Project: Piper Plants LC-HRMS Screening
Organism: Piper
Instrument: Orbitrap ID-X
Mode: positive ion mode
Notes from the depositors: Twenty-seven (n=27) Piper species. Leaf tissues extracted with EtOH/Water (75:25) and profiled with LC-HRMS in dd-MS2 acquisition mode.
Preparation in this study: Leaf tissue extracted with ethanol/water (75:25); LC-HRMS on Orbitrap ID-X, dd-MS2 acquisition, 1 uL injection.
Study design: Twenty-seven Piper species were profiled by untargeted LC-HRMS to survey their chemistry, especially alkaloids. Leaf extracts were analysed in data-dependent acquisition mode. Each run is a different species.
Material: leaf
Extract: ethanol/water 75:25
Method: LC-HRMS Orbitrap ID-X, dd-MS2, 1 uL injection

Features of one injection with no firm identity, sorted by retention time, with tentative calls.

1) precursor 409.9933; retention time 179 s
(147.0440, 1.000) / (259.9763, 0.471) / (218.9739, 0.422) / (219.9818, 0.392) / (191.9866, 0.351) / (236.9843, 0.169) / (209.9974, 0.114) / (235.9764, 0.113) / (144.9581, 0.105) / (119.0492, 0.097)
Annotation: Reads as inorganic or metal-containing ion. Confidence 0.80.

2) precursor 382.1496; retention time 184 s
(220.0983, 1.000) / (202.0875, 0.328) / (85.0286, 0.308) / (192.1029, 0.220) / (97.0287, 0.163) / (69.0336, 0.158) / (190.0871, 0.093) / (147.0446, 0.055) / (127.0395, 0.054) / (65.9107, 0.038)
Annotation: Ion formula probably C18H24NO8+.

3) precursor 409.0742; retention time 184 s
(177.0548, 1.000) "C10H9O3+ feruloyl acylium" / (145.0282, 0.365) "C9H5O2+" / (199.0364, 0.288) "C10H8NaO3+" / (233.0273, 0.268) "C6H10NaO8+ loss of C10H8O3" / (313.2793, 0.049) / (74.0539, 0.047) / (311.0260, 0.045)
Annotation: [M+Na]+ of C16H18O11, probably O-Feruloylgalactaric acid, COc1cc(C=CC(=O)OC(C(=O)O)C(O)C(O)C(O)C(=O)O)ccc1O. Likely class: Organooxygen compounds. Confidence 0.84.
Candidates for C16H18O11 [M+Na]+, with the chance of each: O-Feruloylgalactaric acid, COc1cc(C=CC(=O)OC(C(=O)O)C(O)C(O)C(O)C(=O)O)ccc1O: 84% | not listed: 16%
